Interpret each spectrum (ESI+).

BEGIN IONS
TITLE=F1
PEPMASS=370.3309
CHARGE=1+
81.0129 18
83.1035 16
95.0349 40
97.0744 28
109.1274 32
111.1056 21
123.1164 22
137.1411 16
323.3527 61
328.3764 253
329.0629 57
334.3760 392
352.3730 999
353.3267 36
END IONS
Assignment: Ion formula C22H44NO3+; adduct and structure open. This scan alone may not settle the call. Some main peaks are unassigned, so the spectrum may be mixed. Elutes at 33.3 min.

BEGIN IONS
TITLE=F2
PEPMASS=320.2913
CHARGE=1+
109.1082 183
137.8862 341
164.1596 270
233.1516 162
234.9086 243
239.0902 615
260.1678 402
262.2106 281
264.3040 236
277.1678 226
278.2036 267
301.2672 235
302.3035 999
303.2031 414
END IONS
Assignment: Tentative composition C19H39NNaO+. This ion alone may not settle the call. Some main peaks are unassigned, so the spectrum may be mixed. Elutes at 34.7 min.

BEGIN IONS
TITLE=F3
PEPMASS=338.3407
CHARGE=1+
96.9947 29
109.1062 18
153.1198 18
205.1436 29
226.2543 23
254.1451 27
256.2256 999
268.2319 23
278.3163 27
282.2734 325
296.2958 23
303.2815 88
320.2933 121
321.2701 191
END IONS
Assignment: Tentative composition C22H44NO+. This scan alone may not settle the call. Some main peaks are unassigned, so the spectrum may be mixed. Elutes at 33.8 min.

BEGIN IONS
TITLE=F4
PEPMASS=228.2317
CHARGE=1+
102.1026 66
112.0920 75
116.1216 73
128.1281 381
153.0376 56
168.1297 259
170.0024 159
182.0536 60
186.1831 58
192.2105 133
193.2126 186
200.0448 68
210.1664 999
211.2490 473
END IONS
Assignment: Tentative composition C14H30NO+. This scan alone may not settle the call. Some main peaks are unassigned, so the spectrum may be mixed. Elutes at 33.9 min.

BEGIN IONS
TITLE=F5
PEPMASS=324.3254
95.0854 49 C7H11+
97.1010 81 C7H13+
109.1012 47 C8H13+
111.1168 51 C8H15+
114.0913 43 C6H12NO+
123.1168 32 C9H15+
128.1070 49 C7H14NO+
135.1168 49 C10H15+
142.1229 35 C8H16NO+
149.1328 41 C11H17+
163.1483 32 C12H19+
289.2893 160 C21H37+ (H2O + NH3 lost)
307.2998 178 C21H39O+ (NH3 lost)
324.3261 999 precursor
END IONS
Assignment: Likely formula C21H41NO ([M+H]+, ion C21H42NO+). Likely class: Fatty Acyls. (p = 0.94). Elutes at 33.4 min.

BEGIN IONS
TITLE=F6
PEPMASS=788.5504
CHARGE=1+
183.0311 26
184.0679 36
201.0524 20
255.2192 25
313.2076 737
401.2327 53 C24H33O5+
435.4996 14
513.3655 999 C25H53O10+
529.3773 12
603.6885 133
641.5075 63
690.5789 13
770.7679 41
771.6139 102
END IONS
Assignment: Likely formula C42H74O12 ([M+NH4]+, ion C42H78NO12+). This scan alone may not settle the call. (p = 0.72). Elutes at 33.7 min.

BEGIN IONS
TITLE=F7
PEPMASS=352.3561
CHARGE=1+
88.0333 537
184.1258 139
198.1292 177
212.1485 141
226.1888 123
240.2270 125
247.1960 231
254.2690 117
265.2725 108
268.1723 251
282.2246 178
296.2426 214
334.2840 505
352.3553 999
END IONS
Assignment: No confident match or formula. Elutes at 34.8 min.

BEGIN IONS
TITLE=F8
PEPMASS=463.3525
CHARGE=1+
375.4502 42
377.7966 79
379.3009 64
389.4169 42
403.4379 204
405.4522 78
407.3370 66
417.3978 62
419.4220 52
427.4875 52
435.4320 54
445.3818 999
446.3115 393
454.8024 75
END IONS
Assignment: Tentative composition C27H47N2O4+. This scan alone may not settle the call. Elutes at 34.7 min.

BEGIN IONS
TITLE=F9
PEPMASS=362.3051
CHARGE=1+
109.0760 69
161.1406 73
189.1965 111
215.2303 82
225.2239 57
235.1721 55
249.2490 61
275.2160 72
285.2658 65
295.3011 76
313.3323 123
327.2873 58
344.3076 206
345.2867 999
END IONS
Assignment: Tentative composition C23H40NO2+. Some main peaks are unassigned, so the spectrum may be mixed. Elutes at 34.0 min.

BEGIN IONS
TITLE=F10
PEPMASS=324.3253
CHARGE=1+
95.0854 52 C7H11+
97.1011 79 C7H13+
109.1011 51 C8H13+
111.1168 60 C8H15+
114.0914 60 C6H12NO+
121.1013 44 C9H13+
123.1170 34 C9H15+
128.1071 48 C7H14NO+
135.1170 60 C10H15+
149.1327 56 C11H17+
163.1484 41 C12H19+
289.2894 178 C21H37+ (H2O + NH3 lost)
307.2998 181 C21H39O+ (NH3 lost)
324.3263 999 precursor
END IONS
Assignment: Likely formula C21H41NO ([M+H]+, ion C21H42NO+). Likely class: Fatty Acyls. (p = 0.94). Elutes at 34.5 min.

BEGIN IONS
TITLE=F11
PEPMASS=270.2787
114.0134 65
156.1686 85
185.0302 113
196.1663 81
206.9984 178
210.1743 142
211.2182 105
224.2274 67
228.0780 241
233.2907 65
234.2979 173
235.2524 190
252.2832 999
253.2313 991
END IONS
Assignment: Tentative composition C17H36NO+. This scan alone may not settle the call. Some main peaks are unassigned, so the spectrum may be mixed. Elutes at 33.8 min.

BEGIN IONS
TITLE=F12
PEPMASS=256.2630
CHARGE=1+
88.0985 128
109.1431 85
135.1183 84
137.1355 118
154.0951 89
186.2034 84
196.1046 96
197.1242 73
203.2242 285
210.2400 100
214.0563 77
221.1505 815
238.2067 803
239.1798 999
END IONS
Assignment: Tentative composition C16H34NO+. This scan alone may not settle the call. Some main peaks are unassigned, so the spectrum may be mixed. Elutes at 34.2 min.

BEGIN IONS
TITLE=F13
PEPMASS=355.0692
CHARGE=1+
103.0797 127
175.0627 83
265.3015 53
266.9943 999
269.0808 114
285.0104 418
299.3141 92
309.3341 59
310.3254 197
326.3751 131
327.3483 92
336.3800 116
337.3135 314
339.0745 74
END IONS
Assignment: Likely siloxane background ion. This scan alone may not settle the call. (p = 0.93). Elutes at 34.2 min.

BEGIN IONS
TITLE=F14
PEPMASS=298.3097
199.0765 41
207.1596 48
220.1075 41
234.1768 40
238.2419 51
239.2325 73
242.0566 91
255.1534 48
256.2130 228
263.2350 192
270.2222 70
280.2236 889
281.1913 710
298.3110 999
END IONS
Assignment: Tentative composition C19H40NO+. Some main peaks are unassigned, so the spectrum may be mixed. Elutes at 34.3 min.

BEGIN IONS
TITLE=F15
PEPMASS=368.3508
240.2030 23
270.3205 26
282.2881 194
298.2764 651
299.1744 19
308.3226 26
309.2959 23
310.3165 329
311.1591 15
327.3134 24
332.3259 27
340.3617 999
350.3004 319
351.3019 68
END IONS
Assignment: Ion formula C23H46NO2+; adduct and structure open. This scan alone may not settle the call. Some main peaks are unassigned, so the spectrum may be mixed. Elutes at 33.5 min.

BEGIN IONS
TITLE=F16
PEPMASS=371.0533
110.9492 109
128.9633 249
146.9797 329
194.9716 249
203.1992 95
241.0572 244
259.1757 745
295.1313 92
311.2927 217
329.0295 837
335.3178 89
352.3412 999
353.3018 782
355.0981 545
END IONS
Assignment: Likely metal adduct ion. This scan alone may not settle the call. (p = 0.76). Elutes at 34.7 min.

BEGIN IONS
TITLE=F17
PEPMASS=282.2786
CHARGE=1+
95.0854 76 C7H11+
97.1011 122 C7H13+
109.1012 67 C8H13+
111.1169 92 C8H15+
114.0914 94 C6H12NO+
121.1013 66 C9H13+
128.1072 78 C7H14NO+
135.1170 110 C10H15+
142.1230 58 C8H16NO+
149.1328 106 C11H17+
163.1485 69
247.2425 335 C18H31+ (H2O + NH3 lost)
265.2530 308 C18H33O+ (NH3 lost)
282.2795 999 precursor
END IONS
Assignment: A weak lead: FA 18:1 amide, C18H35NO, [M+H]+. (p = 0.61). Elutes at 33.3 min.

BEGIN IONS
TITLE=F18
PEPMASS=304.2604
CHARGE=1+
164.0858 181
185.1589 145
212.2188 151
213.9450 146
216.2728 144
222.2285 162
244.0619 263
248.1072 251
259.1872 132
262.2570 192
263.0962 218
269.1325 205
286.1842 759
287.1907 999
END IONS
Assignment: Ion formula C18H35NNaO+; adduct and structure open. This ion alone may not settle the call. Some main peaks are unassigned, so the spectrum may be mixed. Elutes at 34.0 min.

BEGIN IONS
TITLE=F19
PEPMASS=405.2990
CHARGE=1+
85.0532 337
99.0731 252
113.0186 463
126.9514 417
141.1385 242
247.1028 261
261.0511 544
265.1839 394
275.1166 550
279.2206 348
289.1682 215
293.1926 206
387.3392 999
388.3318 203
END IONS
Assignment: Tentative composition C25H41O4+. This scan alone may not settle the call. Some main peaks are unassigned, so the spectrum may be mixed. Elutes at 34.1 min.

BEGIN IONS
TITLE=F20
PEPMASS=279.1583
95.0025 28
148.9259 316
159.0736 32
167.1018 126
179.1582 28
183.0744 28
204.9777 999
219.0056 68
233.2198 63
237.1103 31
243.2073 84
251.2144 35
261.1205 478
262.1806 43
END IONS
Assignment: Tentative composition C16H23O4+. This scan alone may not settle the call. Some main peaks are unassigned, so the spectrum may be mixed. Elutes at 34.4 min.

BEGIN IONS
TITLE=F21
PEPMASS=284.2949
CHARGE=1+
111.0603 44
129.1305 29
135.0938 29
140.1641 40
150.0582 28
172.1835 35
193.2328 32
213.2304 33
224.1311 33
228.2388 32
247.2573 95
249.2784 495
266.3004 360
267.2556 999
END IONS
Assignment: Tentative composition C18H38NO+. This scan alone may not settle the call. Elutes at 34.4 min.

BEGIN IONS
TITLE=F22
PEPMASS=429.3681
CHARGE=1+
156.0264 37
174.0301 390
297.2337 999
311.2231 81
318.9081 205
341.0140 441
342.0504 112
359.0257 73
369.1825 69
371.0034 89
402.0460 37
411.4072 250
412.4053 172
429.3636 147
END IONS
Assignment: Likely siloxane background ion. This scan alone may not settle the call. (p = 0.93). Elutes at 33.4 min.

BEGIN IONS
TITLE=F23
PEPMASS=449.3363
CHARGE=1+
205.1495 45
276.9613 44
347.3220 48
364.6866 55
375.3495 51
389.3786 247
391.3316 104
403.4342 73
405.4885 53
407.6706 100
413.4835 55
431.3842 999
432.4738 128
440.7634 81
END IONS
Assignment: Tentative composition C26H45N2O4+. This scan alone may not settle the call. Some main peaks are unassigned, so the spectrum may be mixed. Elutes at 34.1 min.

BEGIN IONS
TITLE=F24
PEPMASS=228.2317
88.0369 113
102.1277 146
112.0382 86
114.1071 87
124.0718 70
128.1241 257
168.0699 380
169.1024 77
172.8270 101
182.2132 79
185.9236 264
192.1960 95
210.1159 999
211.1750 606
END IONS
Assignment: Ion formula C14H30NO+; adduct and structure open. This scan alone may not settle the call. Some main peaks are unassigned, so the spectrum may be mixed. Elutes at 35.0 min.

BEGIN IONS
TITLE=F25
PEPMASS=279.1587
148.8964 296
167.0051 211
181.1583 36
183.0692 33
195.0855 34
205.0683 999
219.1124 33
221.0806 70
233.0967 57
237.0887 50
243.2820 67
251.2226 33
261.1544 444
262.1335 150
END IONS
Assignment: Tentative composition C16H23O4+. This scan alone may not settle the call. Some main peaks are unassigned, so the spectrum may be mixed. Elutes at 33.4 min.

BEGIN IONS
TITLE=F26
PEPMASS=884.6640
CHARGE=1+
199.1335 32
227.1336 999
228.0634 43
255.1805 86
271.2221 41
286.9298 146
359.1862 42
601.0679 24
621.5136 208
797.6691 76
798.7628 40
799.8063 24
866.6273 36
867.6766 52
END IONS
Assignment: Ion formula C46H94NO14+; adduct and structure open. This scan alone may not settle the call. Some main peaks are unassigned, so the spectrum may be mixed. Elutes at 34.4 min.

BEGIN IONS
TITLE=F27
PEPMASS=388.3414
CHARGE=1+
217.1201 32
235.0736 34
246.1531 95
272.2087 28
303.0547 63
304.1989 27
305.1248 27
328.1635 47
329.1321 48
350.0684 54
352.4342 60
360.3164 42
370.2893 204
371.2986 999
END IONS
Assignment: Tentative composition C22H46NO4+. This scan alone may not settle the call. Some main peaks are unassigned, so the spectrum may be mixed. Elutes at 33.5 min.

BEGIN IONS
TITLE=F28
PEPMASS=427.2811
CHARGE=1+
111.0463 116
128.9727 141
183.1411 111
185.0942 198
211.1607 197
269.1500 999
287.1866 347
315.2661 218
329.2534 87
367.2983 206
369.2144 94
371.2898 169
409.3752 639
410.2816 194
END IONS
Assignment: Tentative composition C25H40NaO4+. This ion alone may not settle the call. Elutes at 34.4 min.

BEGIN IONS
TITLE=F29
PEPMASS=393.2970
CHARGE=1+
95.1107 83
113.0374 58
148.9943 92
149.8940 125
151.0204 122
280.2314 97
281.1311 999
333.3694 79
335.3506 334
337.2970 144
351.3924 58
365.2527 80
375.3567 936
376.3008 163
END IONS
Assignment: Tentative composition C22H42NaO4+. This ion alone may not settle the call. Elutes at 33.3 min.

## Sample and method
Source: Homo sapiens
MS platform: LTQ Orbitrap Velos
Time: 12 hours
Material: Calu-3 2B4 cells
Treatment: MERS-CoV expressing RFP infection
Method: lipidomics, positive mode
Dataset: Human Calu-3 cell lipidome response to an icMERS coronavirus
